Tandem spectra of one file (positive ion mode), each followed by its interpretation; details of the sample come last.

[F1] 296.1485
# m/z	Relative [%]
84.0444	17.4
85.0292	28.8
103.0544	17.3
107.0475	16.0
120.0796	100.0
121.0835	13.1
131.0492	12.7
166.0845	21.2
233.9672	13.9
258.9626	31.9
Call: By mass alone: 103.0544 C8H7+, 84.0444 C4H6NO+. Possible markers: 84.0444 (glutamate or glutamine fragment). Retention 78 s.

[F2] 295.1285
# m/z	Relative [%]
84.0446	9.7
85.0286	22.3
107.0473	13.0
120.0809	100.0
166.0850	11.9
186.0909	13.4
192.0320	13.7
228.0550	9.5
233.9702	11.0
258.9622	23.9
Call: Tentatively Glutamylphenylalanine, NC(CCC(=O)NC(Cc1ccccc1)C(=O)O)C(=O)O (C14H18N2O5, [M+H]+). Likely class: Carboxylic acids and derivatives. Confidence 0.56. Retention 79 s.
Annotated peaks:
- 186.0909 C12H12NO+ (loss of C2H7NO4)
- 120.0809 C8H10N+ (loss of C6H9NO5)
- 85.0286 C4H5O2+
- 84.0446 C4H6NO+
Structure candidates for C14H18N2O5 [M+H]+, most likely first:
- 0.56 Glutamylphenylalanine, NC(CCC(=O)NC(Cc1ccccc1)C(=O)O)C(=O)O
- 0.44 other

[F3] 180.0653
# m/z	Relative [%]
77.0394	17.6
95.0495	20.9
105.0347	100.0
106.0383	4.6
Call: Composition C9H10NO3+; not identified further. A better scan would help confirm this. Retention 82 s.

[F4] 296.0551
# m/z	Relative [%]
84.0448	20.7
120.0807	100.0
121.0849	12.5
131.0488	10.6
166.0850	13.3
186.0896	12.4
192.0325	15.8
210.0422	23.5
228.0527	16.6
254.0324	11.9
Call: Probably not a sample metabolite as such: calcium adduct ion, CaC10H14N3O5+. Confidence 0.51. Retention 89 s.

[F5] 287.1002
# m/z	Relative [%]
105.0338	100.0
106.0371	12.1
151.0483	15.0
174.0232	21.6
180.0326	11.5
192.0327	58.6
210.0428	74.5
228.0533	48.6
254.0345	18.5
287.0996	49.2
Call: [M+Na]+ of C13H16N2O4: Phenylacetylglutamine, NC(=O)CCC(NC(=O)Cc1ccccc1)C(=O)O. Much of the strong signal is not assigned to this ion. Retention 94 s.

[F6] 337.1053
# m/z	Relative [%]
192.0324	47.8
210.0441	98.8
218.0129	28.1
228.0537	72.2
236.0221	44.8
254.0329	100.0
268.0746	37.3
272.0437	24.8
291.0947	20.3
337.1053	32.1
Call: Best ion formula, uncertain: C15H22KO6+. This ion alone may not settle the call. Confidence 0.55. Retention 100 s.
Annotated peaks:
- 337.1053 C15H22KO6+ (precursor)
- 272.0437 C13H13KO4+•
- 254.0329 C13H11KO3+•
- 236.0221 C13H9KO2+•
- 228.0537 C12H13KO2+•
- 218.0129 C13H7KO+•
- 210.0441 C12H11KO+•

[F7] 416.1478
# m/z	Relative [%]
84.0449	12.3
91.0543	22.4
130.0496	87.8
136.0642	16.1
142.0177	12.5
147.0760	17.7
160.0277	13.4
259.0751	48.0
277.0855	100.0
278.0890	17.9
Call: By mass alone: 147.0760 C5H11N2O3+, 130.0496 C5H8NO3+, 91.0543 C7H7+, 84.0449 C4H6NO+. Possible markers: 91.0543 (benzyl or tropylium). Retention 100 s.

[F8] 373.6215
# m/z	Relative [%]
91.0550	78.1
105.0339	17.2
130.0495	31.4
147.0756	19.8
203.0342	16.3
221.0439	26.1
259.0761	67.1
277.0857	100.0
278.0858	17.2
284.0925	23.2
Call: By mass alone: 147.0756 C5H11N2O3+, 130.0495 C5H8NO3+, 91.0550 C7H7+. Possible markers: 91.0550 (benzyl or tropylium). Retention 101 s.

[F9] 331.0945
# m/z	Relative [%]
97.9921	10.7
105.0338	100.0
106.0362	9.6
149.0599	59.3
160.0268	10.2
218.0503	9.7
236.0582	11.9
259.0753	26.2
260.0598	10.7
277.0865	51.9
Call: Probably not a sample metabolite as such: calcium adduct ion, CaC12H21NO7+. Confidence 0.54. Retention 101 s.

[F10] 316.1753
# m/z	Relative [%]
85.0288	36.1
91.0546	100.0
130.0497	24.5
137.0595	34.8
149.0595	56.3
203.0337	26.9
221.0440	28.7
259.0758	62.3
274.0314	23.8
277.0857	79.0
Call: Ion C15H26NO6+, likely [M+H]+ of C15H25NO6; structure open. Much of the strong signal is not assigned to this ion. Retention 104 s.

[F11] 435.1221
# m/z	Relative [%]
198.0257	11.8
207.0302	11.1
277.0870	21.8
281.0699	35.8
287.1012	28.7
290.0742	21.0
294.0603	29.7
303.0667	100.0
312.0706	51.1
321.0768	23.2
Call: Tentatively N6-Threonylcarbamoyladenosine, CC(O)C(NC(=O)Nc1ncnc2c1ncn2C1OC(CO)C(O)C1O)C(=O)O (C15H20N6O8, [M+Na]+). This ion alone may not settle the call. Confidence 0.54. Retention 108 s.
Annotated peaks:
- 321.0768 C6H14N6NaO8+ (loss of C9H6)
- 281.0699 C5H14N4NaO8+ (loss of C10H6N2)
- 198.0257 C5H4N5O4+

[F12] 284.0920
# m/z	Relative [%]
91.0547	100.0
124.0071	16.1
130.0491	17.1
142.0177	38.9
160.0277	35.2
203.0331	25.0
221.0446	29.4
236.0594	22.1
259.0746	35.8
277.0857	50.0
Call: By mass alone: 130.0491 C5H8NO3+, 91.0547 C7H7+. Possible markers: 91.0547 (benzyl or tropylium). Retention 110 s.

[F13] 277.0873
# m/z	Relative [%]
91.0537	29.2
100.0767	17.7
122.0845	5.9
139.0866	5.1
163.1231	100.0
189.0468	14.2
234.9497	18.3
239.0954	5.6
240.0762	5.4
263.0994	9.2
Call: By mass alone: 91.0537 C7H7+. Possible markers: 91.0537 (benzyl or tropylium). Retention 112 s.

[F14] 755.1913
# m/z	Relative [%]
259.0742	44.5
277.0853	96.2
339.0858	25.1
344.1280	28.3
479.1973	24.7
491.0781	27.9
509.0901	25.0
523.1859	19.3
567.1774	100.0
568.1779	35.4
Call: Formula candidates: C35H35N2O17+ 0.18. Retention 115 s.

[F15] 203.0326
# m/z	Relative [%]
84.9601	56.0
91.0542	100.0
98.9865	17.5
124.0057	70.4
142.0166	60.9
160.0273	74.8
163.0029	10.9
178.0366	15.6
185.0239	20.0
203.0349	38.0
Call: Best ion formula, uncertain: C11H7O4+. Much of the strong signal is not assigned to this ion. Retention 116 s.

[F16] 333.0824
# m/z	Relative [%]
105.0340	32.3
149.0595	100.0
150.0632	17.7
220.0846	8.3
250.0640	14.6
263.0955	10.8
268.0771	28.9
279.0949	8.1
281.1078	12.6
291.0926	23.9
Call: Probably not a sample metabolite as such: calcium adduct ion, CaC14H19N3O2S+. Confidence 0.56. Retention 117 s.

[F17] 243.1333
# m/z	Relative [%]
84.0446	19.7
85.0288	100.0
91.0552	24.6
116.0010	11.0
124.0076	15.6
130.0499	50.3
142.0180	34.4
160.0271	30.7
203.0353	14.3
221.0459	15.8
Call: Ion C11H19N2O4+, likely [M+H]+ of C11H18N2O4; structure open. Likely class: Carboxylic acids and derivatives. Confidence 0.70. Retention 117 s.
Annotated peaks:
- 130.0499 C5H8NO3+ (loss of C6H11NO)
- 85.0288 C4H5O2+ (loss of C7H14N2O2)
- 84.0446 C4H6NO+ (loss of C7H13NO3)
Structure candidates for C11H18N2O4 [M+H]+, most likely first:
- 0.11 5-amino-2-(hex-2-enoylamino)-5-oxopentanoic acid, CCCC=CC(=O)NC(CCC(N)=O)C(=O)O (in silico)
- 0.89 other

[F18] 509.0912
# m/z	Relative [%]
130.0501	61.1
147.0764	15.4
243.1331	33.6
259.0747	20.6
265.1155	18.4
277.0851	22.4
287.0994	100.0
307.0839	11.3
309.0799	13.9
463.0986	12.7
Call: By mass alone: 147.0764 C5H11N2O3+, 130.0501 C5H8NO3+. Retention 119 s.

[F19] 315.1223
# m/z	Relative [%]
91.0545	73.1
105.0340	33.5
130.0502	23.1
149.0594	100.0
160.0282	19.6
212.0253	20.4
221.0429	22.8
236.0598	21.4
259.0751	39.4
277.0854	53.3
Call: Best ion formula, uncertain: C18H19O5+. Retention 122 s.

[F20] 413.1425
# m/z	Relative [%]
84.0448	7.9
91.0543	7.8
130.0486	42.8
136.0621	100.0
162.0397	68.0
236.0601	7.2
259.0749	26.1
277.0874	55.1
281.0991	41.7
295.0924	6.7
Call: Likely N6-Threonylcarbamoyladenosine, CC(O)C(NC(=O)Nc1ncnc2c1ncn2C1OC(CO)C(O)C1O)C(=O)O (C15H20N6O8, [M+H]+). Confidence 0.79. Retention 123 s.
Annotated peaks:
- 281.0991 C10H13N6O4+ (loss of C5H8O4)
- 162.0397 C5H8NO5+
- 136.0621 C5H6N5+ protonated adenine
- 91.0543 C7H7+
- 84.0448 C4H6NO+
Structure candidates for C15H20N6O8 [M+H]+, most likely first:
- 0.79 N6-Threonylcarbamoyladenosine, CC(O)C(NC(=O)Nc1ncnc2c1ncn2C1OC(CO)C(O)C1O)C(=O)O
- 0.21 other

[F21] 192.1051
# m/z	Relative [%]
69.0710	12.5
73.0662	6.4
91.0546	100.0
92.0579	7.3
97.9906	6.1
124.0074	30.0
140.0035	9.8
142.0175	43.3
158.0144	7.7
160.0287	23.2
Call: Composition C8H18NO2S+; not identified further. A better scan would help confirm this. Retention 123 s.

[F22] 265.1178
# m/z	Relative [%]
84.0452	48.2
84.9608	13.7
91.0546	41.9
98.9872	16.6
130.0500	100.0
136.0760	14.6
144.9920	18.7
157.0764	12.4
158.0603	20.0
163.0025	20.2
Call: Likely Phenylacetylglutamine, NC(=O)CCC(NC(=O)Cc1ccccc1)C(=O)O (C13H16N2O4, [M+H]+). A better scan would help confirm this. Confidence 0.85. Retention 127 s.
Annotated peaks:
- 158.0603 C10H8NO+ (loss of C3H9NO3)
- 157.0764 C10H9N2+ (loss of C3H8O4)
- 136.0760 C8H10NO+ (loss of C5H7NO3)
- 130.0500 C5H8NO3+ (loss of C8H9NO)
- 91.0546 C7H7+ benzyl/tropylium
- 84.0452 C4H6NO+ (loss of C9H11NO3)
Structure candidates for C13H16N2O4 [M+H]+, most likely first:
- 0.85 Phenylacetylglutamine, NC(=O)CCC(NC(=O)Cc1ccccc1)C(=O)O
- 0.15 other

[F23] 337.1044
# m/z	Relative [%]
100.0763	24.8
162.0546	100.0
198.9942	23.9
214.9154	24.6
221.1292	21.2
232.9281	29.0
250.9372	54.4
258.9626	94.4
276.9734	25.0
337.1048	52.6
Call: Best ion formula, uncertain: C18H18NaO5+. This ion alone may not settle the call. Much of the strong signal is not assigned to this ion. Retention 127 s.

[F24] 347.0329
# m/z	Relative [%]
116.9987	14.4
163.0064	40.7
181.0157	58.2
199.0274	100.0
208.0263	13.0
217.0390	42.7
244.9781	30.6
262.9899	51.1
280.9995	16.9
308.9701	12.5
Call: Reads as metal adduct ion. Confidence 0.58. Retention 135 s.

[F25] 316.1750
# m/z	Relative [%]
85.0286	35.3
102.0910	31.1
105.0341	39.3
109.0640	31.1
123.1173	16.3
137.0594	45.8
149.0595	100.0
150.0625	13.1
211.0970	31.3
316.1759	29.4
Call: Tentatively the lipid CAR 8:2;O2 (C15H25NO6, [M+H]+). Confidence 0.56. Retention 137 s.
Annotated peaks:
- 316.1759 C15H26NO6+ (precursor)
- 211.0970 C11H15O4+ (loss of C4H11NO2)
- 149.0595 C9H9O2+ (loss of C6H17NO4)
- 137.0594 C8H9O2+ (loss of C7H17NO4)
- 123.1173 C9H15+ (loss of C6H11NO6)
- 109.0640 C7H9O+
- 105.0341 C7H5O+
- 102.0910 C5H12NO+
- 85.0286 C4H5O2+

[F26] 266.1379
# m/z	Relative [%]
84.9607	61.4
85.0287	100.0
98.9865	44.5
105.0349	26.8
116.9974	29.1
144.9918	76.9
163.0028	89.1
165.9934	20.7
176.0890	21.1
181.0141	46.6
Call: Best ion formula, uncertain: C14H20NO4+. Much of the strong signal is not assigned to this ion. Retention 138 s.

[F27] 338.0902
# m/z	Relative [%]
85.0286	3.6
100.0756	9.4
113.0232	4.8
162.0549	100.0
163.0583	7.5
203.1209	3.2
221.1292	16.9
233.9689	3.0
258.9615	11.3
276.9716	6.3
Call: Formula candidates: C15H17ClN3O4+ 0.15. Retention 138 s.

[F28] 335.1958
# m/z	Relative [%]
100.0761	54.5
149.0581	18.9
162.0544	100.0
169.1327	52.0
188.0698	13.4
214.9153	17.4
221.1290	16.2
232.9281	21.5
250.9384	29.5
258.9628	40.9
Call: Ion C18H27N2O4+, likely [M+H]+ of C18H26N2O4; structure open. A better scan would help confirm this. Confidence 0.70. Retention 140 s.
Annotated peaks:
- 221.1290 C12H17N2O2+ (loss of C6H10O2)
- 188.0698 C11H10NO2+ (loss of C7H17NO2)
- 169.1327 C9H17N2O+ (loss of C9H10O3)
- 162.0544 C9H8NO2+ (loss of C9H19NO2)
- 100.0761 C5H10NO+

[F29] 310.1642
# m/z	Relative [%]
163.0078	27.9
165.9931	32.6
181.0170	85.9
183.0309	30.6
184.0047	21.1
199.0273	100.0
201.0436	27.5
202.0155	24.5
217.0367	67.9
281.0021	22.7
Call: Composition C16H24NO5+; not identified further. A better scan would help confirm this. Much of the strong signal is not assigned to this ion. Retention 141 s.

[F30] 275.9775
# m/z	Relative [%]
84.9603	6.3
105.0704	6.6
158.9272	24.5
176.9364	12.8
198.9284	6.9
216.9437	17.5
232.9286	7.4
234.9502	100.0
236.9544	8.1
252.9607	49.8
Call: Reads as inorganic or metal-containing ion. Confidence 0.80. Retention 144 s.

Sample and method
Sample origin: Homo sapiens
MS platform: impact
Sample: material: Urine; method: C18 RP-UHPLC, positive mode, Bruker Maxis Impact; clinical group: non-type 1 diabetes
Title: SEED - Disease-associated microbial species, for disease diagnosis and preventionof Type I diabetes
